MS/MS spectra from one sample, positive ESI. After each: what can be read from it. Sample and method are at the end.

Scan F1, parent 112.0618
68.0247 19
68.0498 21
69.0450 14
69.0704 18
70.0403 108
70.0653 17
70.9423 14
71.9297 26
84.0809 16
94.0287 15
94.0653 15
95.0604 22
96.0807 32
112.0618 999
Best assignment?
Tentatively 1,3,5-Triazine-2,4-diamine, Nc1ncnc(N)n1 (C3H5N5, [M+H]+). Eluted at 5 s.

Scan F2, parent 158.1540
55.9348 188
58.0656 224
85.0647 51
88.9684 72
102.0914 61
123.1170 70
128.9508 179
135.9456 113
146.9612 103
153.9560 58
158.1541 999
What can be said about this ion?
Likely formula C9H19NO ([M+H]+, ion C9H20NO+). Eluted at 7 s.

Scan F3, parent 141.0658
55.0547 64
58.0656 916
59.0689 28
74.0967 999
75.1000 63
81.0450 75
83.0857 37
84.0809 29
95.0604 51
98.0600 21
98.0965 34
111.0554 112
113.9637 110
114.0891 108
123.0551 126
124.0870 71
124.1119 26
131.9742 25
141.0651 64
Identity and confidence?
Likely formula C6H8N2O2 ([M+H]+, ion C6H9N2O2+). Eluted at 15 s.

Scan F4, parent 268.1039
81.0449 22
122.0713 66 C6H8N3+
136.0618 999 C5H6N5+ protonated adenine
209.1396 20
237.1346 28
239.1504 29
268.1041 144 C10H14N5O4+ precursor
Which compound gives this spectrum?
[M+H]+ of C10H13N5O4, probably Adenosine, Nc1ncnc2c1ncn2C1OC(CO)C(O)C1O. Class: Purine nucleosides. Confidence 0.87. Eluted at 21 s.
Chance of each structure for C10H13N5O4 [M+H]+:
  Adenosine, Nc1ncnc2c1ncn2C1OC(CO)C(O)C1O, p=0.87
  not listed, p=0.13

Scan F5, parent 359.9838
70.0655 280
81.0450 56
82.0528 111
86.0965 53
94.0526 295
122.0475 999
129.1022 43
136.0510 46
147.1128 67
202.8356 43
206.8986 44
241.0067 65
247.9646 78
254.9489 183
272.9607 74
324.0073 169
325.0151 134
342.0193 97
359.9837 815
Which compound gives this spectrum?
Precursor loses HCl to 324.0073. Fragments with one fitting formula: 147.1128 C6H15N2O2+, 86.0965 C5H12N+, 81.0450 C4H5N2+, 70.0655 C4H8N+. Often a marker: 70.0655 (proline immonium); isomers are possible. Ranked ion formulas (unconfirmed): C8H8N3NaO10P+ 0.14. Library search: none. Eluted at 22 s.

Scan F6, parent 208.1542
56.0501 30 C3H6N+
58.0656 134 C3H8N+
59.0498 78 C3H7O+
70.0654 144 C4H8N+
74.0604 64 C3H8NO+
87.0441 318 C4H7O2+
88.0760 94 C4H10NO+
96.0812 50 C6H10N+
98.0604 36 C5H8NO+
98.0965 31 C6H12N+
110.0714 58
124.1128 36 C8H14N+
132.1021 77 C6H14NO2+
144.0661 57
146.1175 421 C7H16NO2+
149.0611 33
150.1131 115 C6H16NO3+
151.0866 338
162.1033 70
177.0670 73
191.1183 74
208.1553 999 C9H22NO4+ precursor
Annotation?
Ion formula probably C9H22NO4+. Another ion of the same compound would help confirm this. Confidence 0.81. Eluted at 22 s.

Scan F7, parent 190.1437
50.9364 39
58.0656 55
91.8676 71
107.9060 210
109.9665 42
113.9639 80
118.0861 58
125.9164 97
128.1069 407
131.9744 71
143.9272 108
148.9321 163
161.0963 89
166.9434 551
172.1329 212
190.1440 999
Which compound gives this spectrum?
Likely formula C9H19NO3 ([M+H]+, ion C9H20NO3+). Eluted at 28 s.

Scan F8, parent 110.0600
55.0548 39 C4H7+
57.9434 14
61.9063 14
67.0546 210 C5H7+
68.0497 21 C4H6N+
69.0452 19
69.0701 21
69.9343 60
70.0656 50
72.9371 18
79.0543 21
81.0701 59
82.0653 40 C5H8N+
83.0606 55
92.0500 19 C6H6N+
93.0448 55
93.0574 162 C6H7N+•
105.0030 22
110.0601 999 C6H8NO+ precursor
Best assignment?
Likely formula C6H7NO ([M+H]+, ion C6H8NO+). Confidence 0.88. Eluted at 30 s.
Chance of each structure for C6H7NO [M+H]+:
  N-Phenylhydroxylamine, ONc1ccccc1, p=0.36
  4,6a-dihydro-3aH-furo[3,2-b]pyrrole, C1=CC2OC=CC2N1, p=0.04
  not listed, p=0.60

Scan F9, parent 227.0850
70.0653 286 C4H8N+
81.0450 90 C4H5N2+
84.0445 207 C4H6NO+
98.0732 48
116.0708 298 C5H10NO2+
122.0715 304
125.0709 999 C6H9N2O+
136.0753 59 C8H10NO+
151.0868 62 C8H11N2O+
152.0709 98 C8H10NO2+
153.0662 117 C7H9N2O2+
181.0973 105 C9H13N2O2+
181.1337 61
182.0641 83 C9H12NOS+
199.0903 102 C9H15N2OS+
209.0860 363
221.9068 55
227.0854 287 C10H15N2O2S+ precursor
Best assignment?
Ion formula probably C10H15N2O2S+. Confidence 0.69. Eluted at 32 s.

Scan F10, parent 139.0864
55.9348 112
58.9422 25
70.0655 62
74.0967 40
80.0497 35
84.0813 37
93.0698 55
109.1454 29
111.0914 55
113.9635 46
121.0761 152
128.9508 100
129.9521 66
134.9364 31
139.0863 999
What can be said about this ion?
Likely formula C7H10N2O ([M+H]+, ion C7H11N2O+). Eluted at 47 s.

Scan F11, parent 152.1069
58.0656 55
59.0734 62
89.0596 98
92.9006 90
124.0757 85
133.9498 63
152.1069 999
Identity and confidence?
Likely formula C9H13NO ([M+H]+, ion C9H14NO+). Eluted at 54 s.

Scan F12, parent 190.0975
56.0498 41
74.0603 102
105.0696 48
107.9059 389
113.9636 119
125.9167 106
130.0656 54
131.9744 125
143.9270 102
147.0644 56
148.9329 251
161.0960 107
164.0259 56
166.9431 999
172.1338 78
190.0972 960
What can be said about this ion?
Fragments with one fitting formula: 130.0656 C9H8N+. Formula: undetermined. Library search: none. Eluted at 54 s.

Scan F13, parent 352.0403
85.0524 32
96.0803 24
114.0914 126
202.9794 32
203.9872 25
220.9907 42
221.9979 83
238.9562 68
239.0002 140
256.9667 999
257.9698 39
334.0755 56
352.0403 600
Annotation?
Fragments with one fitting formula: 114.0914 C6H12NO+. Ranked ion formulas (unconfirmed): C16H15ClNO4S+ 0.11. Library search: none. Eluted at 57 s.

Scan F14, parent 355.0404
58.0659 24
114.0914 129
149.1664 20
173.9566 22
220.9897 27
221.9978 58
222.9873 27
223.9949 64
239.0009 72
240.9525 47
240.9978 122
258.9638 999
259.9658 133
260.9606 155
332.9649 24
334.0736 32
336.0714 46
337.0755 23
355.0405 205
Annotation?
Fragments with one fitting formula: 114.0914 C6H12NO+. Ranked ion formulas (unconfirmed): C10H13N4NaO7P+ 0.17. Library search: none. Eluted at 58 s.

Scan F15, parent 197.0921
57.0340 93 C3H5O+
66.9854 43
70.0655 328 C4H8N+
71.0687 192
75.0443 69 C3H7O2+
93.1083 56
95.0602 55 C5H7N2+
98.0599 113 C5H8NO+
111.0554 56 C5H7N2O+
123.0552 999 C6H7N2O+
123.0796 48 C8H11O+
123.0922 64 C7H11N2+
160.0070 55
169.8576 55
197.0925 395 C9H13N2O3+ precursor
Best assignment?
Ion formula probably C9H13N2O3+. Confidence 0.76. Eluted at 59 s.

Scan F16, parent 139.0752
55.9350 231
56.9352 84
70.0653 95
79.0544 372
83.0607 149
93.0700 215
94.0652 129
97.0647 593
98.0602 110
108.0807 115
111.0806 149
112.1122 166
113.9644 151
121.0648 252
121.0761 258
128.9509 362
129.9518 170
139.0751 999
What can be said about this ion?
Precursor loses H2O to 121.0648, C2H2O to 97.0647, CH2O2 to 93.0700, C2H4O2 to 79.0544. Fragments with one fitting formula: 121.0648 C8H9O+, 111.0806 C7H11O+, 98.0602 C5H8NO+, 97.0647 C6H9O+, 94.0652 C6H8N+, 93.0700 C7H9+, 83.0607 C4H7N2+, 79.0544 C6H7+, 70.0653 C4H8N+. Often a marker: 70.0653 (proline immonium); isomers are possible. Formula: undetermined. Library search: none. Eluted at 60 s.

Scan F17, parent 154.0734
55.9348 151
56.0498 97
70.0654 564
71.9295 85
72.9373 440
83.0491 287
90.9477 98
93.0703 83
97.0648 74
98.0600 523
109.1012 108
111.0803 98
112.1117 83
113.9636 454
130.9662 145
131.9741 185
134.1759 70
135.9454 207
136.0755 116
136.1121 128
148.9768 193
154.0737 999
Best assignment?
Fragments with one fitting formula: 98.0600 C5H8NO+, 97.0648 C6H9O+, 83.0491 C5H7O+. Formula: undetermined. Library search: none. Eluted at 88 s.

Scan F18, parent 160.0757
113.9637 99
117.0573 42
118.0651 999 C8H8N+
119.0686 44
130.0652 38
131.0729 50
131.9742 24
132.0807 369 C9H10N+
160.0757 314 C10H10NO+ precursor
What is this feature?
[M+H]+ of C10H9NO, probably Indole-3-acetaldehyde, O=CCc1c[nH]c2ccccc12. Class: Indoles and derivatives. Confidence 0.77. Eluted at 99 s.
Chance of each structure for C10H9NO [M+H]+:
  Indole-3-acetaldehyde, O=CCc1c[nH]c2ccccc12, p=0.77
  not listed, p=0.23

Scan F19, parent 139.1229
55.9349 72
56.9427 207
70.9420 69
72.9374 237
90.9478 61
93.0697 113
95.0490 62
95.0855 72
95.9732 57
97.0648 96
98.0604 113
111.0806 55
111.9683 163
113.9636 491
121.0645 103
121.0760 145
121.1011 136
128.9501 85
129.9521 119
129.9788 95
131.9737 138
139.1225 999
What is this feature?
Ion formula probably C8H15N2+. Another ion of the same compound would help confirm this. Eluted at 103 s.

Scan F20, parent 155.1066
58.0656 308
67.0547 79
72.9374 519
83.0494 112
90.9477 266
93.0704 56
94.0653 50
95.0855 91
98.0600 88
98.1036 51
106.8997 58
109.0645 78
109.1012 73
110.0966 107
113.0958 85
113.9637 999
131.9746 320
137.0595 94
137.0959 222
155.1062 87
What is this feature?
Likely formula C9H14O2 ([M+H]+, ion C9H15O2+). Much of the strong signal is not assigned to this ion. Eluted at 109 s.

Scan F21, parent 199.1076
70.0655 28
72.0811 46 C4H10N+
73.0845 22
74.0968 27
97.0759 38
123.0808 25
125.0710 999 C6H9N2O+
128.9506 76
158.9611 22
170.1368 21
199.1078 178 C9H15N2O3+ precursor
What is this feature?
Likely formula C9H14N2O3 ([M+H]+, ion C9H15N2O3+). Confidence 0.84. Eluted at 111 s.

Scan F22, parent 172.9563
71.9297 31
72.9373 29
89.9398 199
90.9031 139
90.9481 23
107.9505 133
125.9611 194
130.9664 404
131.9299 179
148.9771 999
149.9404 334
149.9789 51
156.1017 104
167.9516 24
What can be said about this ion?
Likely inorganic or metal-containing ion. Confidence 0.80. Eluted at 113 s.

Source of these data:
Organism: Pseudomonas psychrophila
Mass spectrometer: Q Exactive
Preparation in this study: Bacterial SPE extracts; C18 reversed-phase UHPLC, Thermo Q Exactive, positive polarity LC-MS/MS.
Dose: 3 mM
Treatment: 3 mM iron added
Method: C18 RP, positive, Q Exactive
Project: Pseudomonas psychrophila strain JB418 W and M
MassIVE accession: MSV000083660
